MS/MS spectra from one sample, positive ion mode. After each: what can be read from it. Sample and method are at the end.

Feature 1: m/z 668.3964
86.0964:5[C5H12N+] 98.0596:6[C5H8NO+] 126.0546:13[C6H8NO2+] 147.0766:7[C5H11N2O3+] 183.1490:43[C10H19N2O+] 195.1127:9[C10H15N2O2+] 211.1444:53[C11H19N2O2+] 212.1471:8 248.1242:25 308.1954:31 312.1912:10 391.2331:6 393.2853:6 409.2435:12 421.2805:13 458.2594:27 459.2635:8 522.3263:8 555.3132:100 556.3157:35 557.3194:7 668.3967:57[C31H54N7O9+ (precursor)]
Result: [M+H]+ of C31H53N7O9; a weak lead is CCC(C)C(N)C(=O)N1CCCC1C(=O)N1CCCC1C(=O)NC(CC(C)C)C(=O)NC(C(=O)NC(CCC(N)=O)C(=O)O)C(C)O or something close to it. Likely class: Polypeptides. RT 3.0 min.
Chance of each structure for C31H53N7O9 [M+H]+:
- CCC(C)C(N)C(=O)N1CCCC1C(=O)N1CCCC1C(=O)NC(CC(C)C)C(=O)NC(C(=O)NC(CCC(N)=O)C(=O)O)C(C)O (37%)
- CCC(C)C(N)C(=O)N1CCCC1C(=O)N1CCCC1C(=O)NC(C(=O)NC(C(=O)NC(CCC(N)=O)C(=O)O)C(C)O)C(C)CC (in silico) (3%)
- something else (60%)

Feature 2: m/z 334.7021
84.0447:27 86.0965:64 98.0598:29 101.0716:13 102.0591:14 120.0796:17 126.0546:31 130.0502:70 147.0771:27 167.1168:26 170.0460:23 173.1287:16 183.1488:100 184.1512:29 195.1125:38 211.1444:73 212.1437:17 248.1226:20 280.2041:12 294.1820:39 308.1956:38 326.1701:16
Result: By mass alone: 101.0716 C4H9N2O+, 86.0965 C5H12N+. Commonly read as 86.0965 (leucine or isoleucine immonium), though other structures fit. Formula: undetermined. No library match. RT 3.0 min.

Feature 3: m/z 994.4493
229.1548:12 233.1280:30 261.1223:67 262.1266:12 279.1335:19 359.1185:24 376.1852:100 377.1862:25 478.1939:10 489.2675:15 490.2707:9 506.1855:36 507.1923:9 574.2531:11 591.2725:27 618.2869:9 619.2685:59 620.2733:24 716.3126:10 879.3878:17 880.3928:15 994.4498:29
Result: Ion formula probably C47H64N9O15+. RT 3.8 min.

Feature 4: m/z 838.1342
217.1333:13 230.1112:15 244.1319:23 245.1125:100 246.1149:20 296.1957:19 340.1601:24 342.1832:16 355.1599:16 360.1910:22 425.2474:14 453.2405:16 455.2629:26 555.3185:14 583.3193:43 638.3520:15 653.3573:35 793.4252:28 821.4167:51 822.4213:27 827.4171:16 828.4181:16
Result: Formula: undetermined. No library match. RT 4.5 min.

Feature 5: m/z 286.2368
79.0561:9[C6H7+] 93.0708:17[C7H9+] 95.0608:10 95.0868:21[C7H11+] 97.1027:10[C7H13+] 107.0833:19 109.1003:11[C8H13+] 121.1011:26[C9H13+] 125.0925:13 135.1143:27 167.0583:20 172.0443:11 186.0770:12 192.1735:11[C13H22N+ (C3H10O3 lost)] 199.1175:13 223.2280:17 232.2029:12 250.2146:100[C16H28NO+ (2 H2O lost)] 251.2137:11 268.2267:86[C16H30NO2+ (H2O lost)] 269.2298:35 286.2377:26[C16H32NO3+ (precursor)]
Result: Ion formula probably C16H32NO3+. RT 4.5 min.

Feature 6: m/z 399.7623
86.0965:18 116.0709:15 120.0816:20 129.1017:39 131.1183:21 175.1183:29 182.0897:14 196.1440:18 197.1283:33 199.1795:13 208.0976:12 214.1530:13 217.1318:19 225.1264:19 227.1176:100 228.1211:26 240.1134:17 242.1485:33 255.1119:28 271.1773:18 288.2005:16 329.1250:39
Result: By mass alone: 116.0709 C5H10NO2+, 86.0965 C5H12N+. Commonly read as 86.0965 (leucine or isoleucine immonium), though other structures fit. Formula: undetermined. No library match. RT 3.8 min.

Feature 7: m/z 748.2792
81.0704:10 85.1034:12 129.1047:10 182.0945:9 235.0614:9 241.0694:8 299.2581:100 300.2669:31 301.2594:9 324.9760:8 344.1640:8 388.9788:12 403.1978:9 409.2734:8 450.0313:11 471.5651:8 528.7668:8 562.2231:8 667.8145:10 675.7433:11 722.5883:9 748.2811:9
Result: By mass alone: 81.0704 C6H9+. Ranked ion formulas (unconfirmed): C36H46NO16+, score 0.10. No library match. RT 5.5 min.

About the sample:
Source given for the study: environmental samples
Instrument: maXis
Preparation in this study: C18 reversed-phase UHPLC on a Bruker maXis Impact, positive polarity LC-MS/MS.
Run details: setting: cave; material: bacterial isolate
Dataset: Cave Bacteria Metabolic Profiling
Repository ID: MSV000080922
